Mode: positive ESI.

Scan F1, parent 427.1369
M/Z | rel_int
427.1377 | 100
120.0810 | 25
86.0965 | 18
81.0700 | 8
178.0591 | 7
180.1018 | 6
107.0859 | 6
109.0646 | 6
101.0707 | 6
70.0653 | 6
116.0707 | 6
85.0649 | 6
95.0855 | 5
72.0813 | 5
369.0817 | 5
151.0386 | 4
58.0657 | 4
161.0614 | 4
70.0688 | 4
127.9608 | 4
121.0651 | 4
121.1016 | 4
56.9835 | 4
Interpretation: Tentative formulas, best first: C18H23N2O10+ (score 0.09, explains 88%). Fragments with one fitting formula: 121.1016 C9H13+, 121.0651 C8H9O+, 120.0810 C8H10N+, 116.0707 C5H10NO2+, 107.0859 C8H11+, 101.0707 C4H9N2O+, 95.0855 C7H11+, 86.0965 C5H12N+, 81.0700 C6H9+, 72.0813 C4H10N+, 70.0653 C4H8N+, 58.0657 C3H8N+. Commonly read as 120.0810 (phenylalanine immonium), 86.0965 (leucine or isoleucine immonium), 70.0653 (proline immonium), though other structures fit. Observed at 164 s.

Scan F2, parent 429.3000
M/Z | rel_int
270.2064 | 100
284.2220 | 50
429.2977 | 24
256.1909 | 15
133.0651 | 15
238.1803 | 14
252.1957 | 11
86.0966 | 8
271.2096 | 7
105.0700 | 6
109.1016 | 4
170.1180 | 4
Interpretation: Tentative composition C27H41O4+. A better scan would help confirm this. Some main peaks are unassigned, so the spectrum may be mixed. Observed at 172 s.

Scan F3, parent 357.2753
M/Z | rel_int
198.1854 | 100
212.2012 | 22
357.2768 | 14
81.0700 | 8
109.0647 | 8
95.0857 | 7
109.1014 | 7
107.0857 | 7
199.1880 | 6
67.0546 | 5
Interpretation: Tentative formulas, best first: C19H37N2O4+ (score 0.52, explains 89%). Top candidate: [M+H]+ of C19H36N2O4. Assuming C19H37N2O4+: fragments: 212.2012 C13H26NO+, 198.1854 C12H24NO+, 109.1014 C8H13+, 109.0647 C7H9O+, 107.0857 C8H11+, 95.0857 C7H11+, 81.0700 C6H9+, 67.0546 C5H7+. Observed at 178 s.

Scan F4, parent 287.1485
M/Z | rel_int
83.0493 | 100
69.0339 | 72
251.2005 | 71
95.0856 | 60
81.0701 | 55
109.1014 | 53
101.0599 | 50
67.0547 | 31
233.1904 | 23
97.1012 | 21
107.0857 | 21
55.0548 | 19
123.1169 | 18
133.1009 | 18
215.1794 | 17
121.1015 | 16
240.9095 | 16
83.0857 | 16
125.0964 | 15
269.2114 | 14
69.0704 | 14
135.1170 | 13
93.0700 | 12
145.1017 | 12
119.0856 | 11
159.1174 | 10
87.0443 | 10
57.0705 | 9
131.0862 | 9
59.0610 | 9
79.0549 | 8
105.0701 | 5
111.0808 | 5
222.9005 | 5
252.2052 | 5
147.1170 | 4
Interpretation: Tentative composition C14H23O6+. A better scan would help confirm this. Observed at 195 s.
Peak formulas, by exact mass: 55.0548: C4H7+ | 57.0705: C4H9+ | 67.0547: C5H7+ | 69.0339: C4H5O+ | 69.0704: C5H9+ | 79.0549: C6H7+ | 81.0701: C6H9+ | 83.0493: C5H7O+ | 83.0857: C6H11+ | 87.0443: C4H7O2+ | 93.0700: C7H9+ | 95.0856: C7H11+ | 97.1012: C7H13+ | 101.0599: C5H9O2+ | 105.0701: C8H9+ | 107.0857: C8H11+ | 109.1014: C8H13+ | 111.0808: C7H11O+ | 119.0856: C9H11+ | 121.1015: C9H13+ | 123.1169: C9H15+ | 125.0964: C8H13O+ | 131.0862: C10H11+ | 133.1009: C10H13+ | 135.1170: C10H15+ | 145.1017: C11H13+ | 147.1170: C11H15+ | 159.1174: C12H15+

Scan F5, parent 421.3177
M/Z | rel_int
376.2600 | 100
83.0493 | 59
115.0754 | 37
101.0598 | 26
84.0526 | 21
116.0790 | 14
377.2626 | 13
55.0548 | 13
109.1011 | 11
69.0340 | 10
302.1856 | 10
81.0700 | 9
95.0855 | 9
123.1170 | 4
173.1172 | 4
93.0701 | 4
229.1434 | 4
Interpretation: Tentative formulas, best first: C23H41N4O3+ (score 0.19, explains 77%). Precursor loses C2H7N to 376.2600. Fragments with one fitting formula: 109.1011 C8H13+, 95.0855 C7H11+, 81.0700 C6H9+, 69.0340 C4H5O+, 55.0548 C4H7+. Observed at 225 s.

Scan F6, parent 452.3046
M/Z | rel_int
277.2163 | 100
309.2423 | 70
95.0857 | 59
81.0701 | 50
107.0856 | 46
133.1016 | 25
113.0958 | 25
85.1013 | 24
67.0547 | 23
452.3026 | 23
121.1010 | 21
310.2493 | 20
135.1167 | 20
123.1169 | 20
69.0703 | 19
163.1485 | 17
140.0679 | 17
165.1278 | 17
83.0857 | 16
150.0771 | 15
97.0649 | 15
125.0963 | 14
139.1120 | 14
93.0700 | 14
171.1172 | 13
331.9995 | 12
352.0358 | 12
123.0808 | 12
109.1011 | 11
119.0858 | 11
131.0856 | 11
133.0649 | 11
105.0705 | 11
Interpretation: Fragments with one fitting formula: 171.1172 C13H15+, 165.1278 C11H17O+, 163.1485 C12H19+, 139.1120 C9H15O+, 135.1167 C10H15+, 133.1016 C10H13+, 131.0856 C10H11+, 123.1169 C9H15+, 123.0808 C8H11O+, 121.1010 C9H13+, 119.0858 C9H11+, 109.1011 C8H13+, 107.0856 C8H11+, 105.0705 C8H9+, 95.0857 C7H11+, 93.0700 C7H9+, 85.1013 C6H13+, 83.0857 C6H11+, 81.0701 C6H9+, 69.0703 C5H9+, 67.0547 C5H7+. Observed at 228 s.

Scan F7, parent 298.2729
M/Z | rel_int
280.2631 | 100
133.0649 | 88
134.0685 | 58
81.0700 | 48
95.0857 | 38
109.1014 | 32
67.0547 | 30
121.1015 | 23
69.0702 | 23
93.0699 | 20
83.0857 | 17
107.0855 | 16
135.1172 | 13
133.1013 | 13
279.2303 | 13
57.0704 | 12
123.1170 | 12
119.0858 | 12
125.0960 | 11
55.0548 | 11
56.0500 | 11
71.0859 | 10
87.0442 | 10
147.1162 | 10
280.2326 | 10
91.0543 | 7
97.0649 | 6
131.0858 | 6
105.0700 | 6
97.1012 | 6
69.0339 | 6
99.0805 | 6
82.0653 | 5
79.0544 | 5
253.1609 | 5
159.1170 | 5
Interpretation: Tentatively the lipid SPB 18:2;O2 (C18H35NO2, [M+H]+). Observed at 228 s.
Peak formulas, by exact mass: 55.0548: C4H7+ | 56.0500: C3H6N+ | 57.0704: C4H9+ | 67.0547: C5H7+ | 69.0339: C4H5O+ | 69.0702: C5H9+ | 71.0859: C5H11+ | 79.0544: C6H7+ | 81.0700: C6H9+ | 82.0653: C5H8N+ | 83.0857: C6H11+ | 87.0442: C4H7O2+ | 91.0543: C7H7+ | 93.0699: C7H9+ | 95.0857: C7H11+ | 97.0649: C6H9O+ | 97.1012: C7H13+ | 99.0805: C6H11O+ | 105.0700: C8H9+ | 107.0855: C8H11+ | 109.1014: C8H13+ | 119.0858: C9H11+ | 121.1015: C9H13+ | 123.1170: C9H15+ | 125.0960: C8H13O+ | 131.0858: C10H11+ | 133.1013: C10H13+ | 135.1172: C10H15+ | 147.1162: C11H15+ | 159.1170: C12H15+ | 280.2631: C18H34NO+ (H2O lost)

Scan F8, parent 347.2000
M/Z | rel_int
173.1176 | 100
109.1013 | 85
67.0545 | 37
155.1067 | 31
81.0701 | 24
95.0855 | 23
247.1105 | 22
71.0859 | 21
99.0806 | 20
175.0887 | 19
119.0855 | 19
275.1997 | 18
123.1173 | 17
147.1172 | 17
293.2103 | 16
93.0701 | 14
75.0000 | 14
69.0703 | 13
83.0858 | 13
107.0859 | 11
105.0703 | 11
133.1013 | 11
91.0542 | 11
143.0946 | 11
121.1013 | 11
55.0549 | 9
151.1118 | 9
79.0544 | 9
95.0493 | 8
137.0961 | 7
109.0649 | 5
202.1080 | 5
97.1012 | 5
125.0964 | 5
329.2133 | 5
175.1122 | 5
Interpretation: Fragments with one fitting formula: 147.1172 C11H15+, 133.1013 C10H13+, 123.1173 C9H15+, 121.1013 C9H13+, 119.0855 C9H11+, 109.1013 C8H13+, 107.0859 C8H11+, 105.0703 C8H9+, 97.1012 C7H13+, 95.0855 C7H11+, 93.0701 C7H9+, 91.0542 C7H7+, 83.0858 C6H11+, 81.0701 C6H9+, 79.0544 C6H7+, 71.0859 C5H11+, 69.0703 C5H9+, 67.0545 C5H7+, 55.0549 C4H7+. Observed at 240 s.

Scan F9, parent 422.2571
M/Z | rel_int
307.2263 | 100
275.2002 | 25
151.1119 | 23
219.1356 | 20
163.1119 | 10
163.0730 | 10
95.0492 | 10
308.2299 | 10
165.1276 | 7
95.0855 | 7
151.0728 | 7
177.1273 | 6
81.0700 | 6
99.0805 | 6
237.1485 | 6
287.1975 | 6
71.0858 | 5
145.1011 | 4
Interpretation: Fragments with one fitting formula: 95.0855 C7H11+, 81.0700 C6H9+. Observed at 243 s.

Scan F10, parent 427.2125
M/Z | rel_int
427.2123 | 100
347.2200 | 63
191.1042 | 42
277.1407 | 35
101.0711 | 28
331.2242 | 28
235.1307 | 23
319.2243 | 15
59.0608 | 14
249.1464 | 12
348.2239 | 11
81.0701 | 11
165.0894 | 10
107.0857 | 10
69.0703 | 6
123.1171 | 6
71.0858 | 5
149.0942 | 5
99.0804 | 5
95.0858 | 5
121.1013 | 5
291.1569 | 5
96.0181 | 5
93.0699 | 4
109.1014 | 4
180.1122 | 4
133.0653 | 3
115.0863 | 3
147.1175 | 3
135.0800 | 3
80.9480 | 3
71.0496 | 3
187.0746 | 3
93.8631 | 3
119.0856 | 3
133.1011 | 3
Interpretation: Fragments with one fitting formula: 147.1175 C11H15+, 123.1171 C9H15+, 121.1013 C9H13+, 115.0863 C5H11N2O+, 109.1014 C8H13+, 107.0857 C8H11+, 101.0711 C4H9N2O+, 95.0858 C7H11+, 93.0699 C7H9+, 81.0701 C6H9+, 71.0858 C5H11+, 69.0703 C5H9+, 59.0608 C2H7N2+. Observed at 245 s.

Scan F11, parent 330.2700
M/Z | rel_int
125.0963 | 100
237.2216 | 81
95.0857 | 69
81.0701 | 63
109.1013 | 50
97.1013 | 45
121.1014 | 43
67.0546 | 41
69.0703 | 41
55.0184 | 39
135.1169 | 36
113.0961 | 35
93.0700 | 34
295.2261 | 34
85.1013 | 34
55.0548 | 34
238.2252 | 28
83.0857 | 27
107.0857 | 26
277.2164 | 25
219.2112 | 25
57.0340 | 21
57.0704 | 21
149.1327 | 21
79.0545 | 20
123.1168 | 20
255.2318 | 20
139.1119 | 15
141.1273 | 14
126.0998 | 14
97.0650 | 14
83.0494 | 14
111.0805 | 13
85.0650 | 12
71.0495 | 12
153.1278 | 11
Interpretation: Fragments with one fitting formula: 123.1168 C9H15+, 121.1014 C9H13+, 109.1013 C8H13+, 107.0857 C8H11+, 97.1013 C7H13+, 95.0857 C7H11+, 93.0700 C7H9+, 85.1013 C6H13+, 85.0650 C5H9O+, 83.0857 C6H11+, 83.0494 C5H7O+, 81.0701 C6H9+, 79.0545 C6H7+, 71.0495 C4H7O+, 69.0703 C5H9+, 67.0546 C5H7+, 57.0704 C4H9+, 57.0340 C3H5O+, 55.0548 C4H7+, 55.0184 C3H3O+. Observed at 248 s.

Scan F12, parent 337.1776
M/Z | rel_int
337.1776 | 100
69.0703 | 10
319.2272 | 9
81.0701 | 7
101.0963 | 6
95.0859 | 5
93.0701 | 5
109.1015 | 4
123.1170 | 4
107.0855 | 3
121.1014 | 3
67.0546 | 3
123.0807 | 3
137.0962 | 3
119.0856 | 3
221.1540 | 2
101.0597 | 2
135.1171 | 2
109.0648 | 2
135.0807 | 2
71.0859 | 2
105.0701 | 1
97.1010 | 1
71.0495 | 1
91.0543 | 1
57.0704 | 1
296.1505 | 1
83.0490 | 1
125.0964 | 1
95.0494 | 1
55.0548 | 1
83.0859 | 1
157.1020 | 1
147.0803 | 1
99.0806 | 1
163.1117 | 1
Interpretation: [M+Na]+ of C20H26O3; best candidate, uncertain: 4-Oxoretinoic acid, CC(C=CC1=C(C)C(=O)CCC1(C)C)=CC=CC(C)=CC(=O)O. Observed at 249 s.
Possible structures for C20H26O3 [M+Na]+ (probability): 4-Oxoretinoic acid, CC(C=CC1=C(C)C(=O)CCC1(C)C)=CC=CC(C)=CC(=O)O, p=63% | 19-Oxo-all-trans-retinoic acid, CC(C=CC=C(C=O)C=CC1=C(C)CCCC1(C)C)=CC(=O)O, p=4% | something else, p=33%
Peak formulas, by exact mass: 55.0548: C4H7+ | 57.0704: C4H9+ | 67.0546: C5H7+ | 69.0703: C5H9+ | 71.0495: C4H7O+ | 71.0859: C5H11+ | 81.0701: C6H9+ | 83.0490: C5H7O+ | 83.0859: C6H11+ | 91.0543: C7H7+ | 93.0701: C7H9+ | 95.0494: C6H7O+ | 95.0859: C7H11+ | 97.1010: C7H13+ | 99.0806: C6H11O+ | 101.0597: C5H9O2+ | 101.0963: C6H13O+ | 105.0701: C8H9+ | 107.0855: C8H11+ | 109.0648: C7H9O+ | 109.1015: C8H13+ | 119.0856: C9H11+ | 121.1014: C9H13+ | 123.0807: C8H11O+ | 123.1170: C9H15+ | 125.0964: C8H13O+ | 135.0807: C9H11O+ | 135.1171: C10H15+ | 137.0962: C9H13O+ | 147.0803: C10H11O+ | 157.1020: C12H13+ | 163.1117: C11H15O+ | 221.1540: C14H21O2+ | 337.1776: precursor

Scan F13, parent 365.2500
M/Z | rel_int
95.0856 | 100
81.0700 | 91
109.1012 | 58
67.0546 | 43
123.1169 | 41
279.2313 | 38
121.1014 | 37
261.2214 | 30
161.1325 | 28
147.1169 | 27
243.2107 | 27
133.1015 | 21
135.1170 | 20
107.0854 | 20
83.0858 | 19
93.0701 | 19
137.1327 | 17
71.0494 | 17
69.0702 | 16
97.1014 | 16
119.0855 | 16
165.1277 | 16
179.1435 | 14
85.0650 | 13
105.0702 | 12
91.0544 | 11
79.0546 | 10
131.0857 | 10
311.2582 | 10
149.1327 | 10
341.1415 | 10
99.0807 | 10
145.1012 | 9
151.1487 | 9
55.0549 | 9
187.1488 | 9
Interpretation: Fragments with one fitting formula: 161.1325 C12H17+, 151.1487 C11H19+, 149.1327 C11H17+, 147.1169 C11H15+, 145.1012 C11H13+, 137.1327 C10H17+, 135.1170 C10H15+, 133.1015 C10H13+, 131.0857 C10H11+, 123.1169 C9H15+, 121.1014 C9H13+, 119.0855 C9H11+, 109.1012 C8H13+, 107.0854 C8H11+, 105.0702 C8H9+, 99.0807 C6H11O+, 97.1014 C7H13+, 95.0856 C7H11+, 93.0701 C7H9+, 91.0544 C7H7+, 85.0650 C5H9O+, 83.0858 C6H11+, 81.0700 C6H9+, 79.0546 C6H7+, 71.0494 C4H7O+, 69.0702 C5H9+, 67.0546 C5H7+, 55.0549 C4H7+. Observed at 255 s.

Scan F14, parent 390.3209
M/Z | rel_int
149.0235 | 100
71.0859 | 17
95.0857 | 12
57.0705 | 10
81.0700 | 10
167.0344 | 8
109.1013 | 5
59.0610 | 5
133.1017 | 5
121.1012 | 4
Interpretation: Composition C21H44NO5+; not identified further. A better scan would help confirm this. Observed at 258 s.

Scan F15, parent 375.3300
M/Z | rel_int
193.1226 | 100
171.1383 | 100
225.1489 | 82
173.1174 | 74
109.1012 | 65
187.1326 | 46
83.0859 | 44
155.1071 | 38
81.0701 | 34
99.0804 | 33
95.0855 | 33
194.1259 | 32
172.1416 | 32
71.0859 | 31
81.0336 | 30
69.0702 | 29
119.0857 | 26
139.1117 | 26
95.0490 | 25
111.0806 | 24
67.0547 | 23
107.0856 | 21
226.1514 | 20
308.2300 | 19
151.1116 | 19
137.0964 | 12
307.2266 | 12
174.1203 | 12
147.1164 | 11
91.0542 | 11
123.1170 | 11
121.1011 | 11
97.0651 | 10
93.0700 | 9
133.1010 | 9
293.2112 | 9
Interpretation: Fragments with one fitting formula: 155.1071 C9H15O2+, 147.1164 C11H15+, 133.1010 C10H13+, 123.1170 C9H15+, 121.1011 C9H13+, 119.0857 C9H11+, 109.1012 C8H13+, 107.0856 C8H11+, 97.0651 C6H9O+, 95.0855 C7H11+, 93.0700 C7H9+, 91.0542 C7H7+, 83.0859 C6H11+, 81.0701 C6H9+, 71.0859 C5H11+, 69.0702 C5H9+, 67.0547 C5H7+. Observed at 259 s.

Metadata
Source given for the study: environmental samples
Instrument: Q Exactive
Preparation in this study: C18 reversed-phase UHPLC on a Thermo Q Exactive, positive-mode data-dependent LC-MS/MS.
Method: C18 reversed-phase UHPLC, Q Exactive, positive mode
Project: EMP 500 Metabolomics
Tags: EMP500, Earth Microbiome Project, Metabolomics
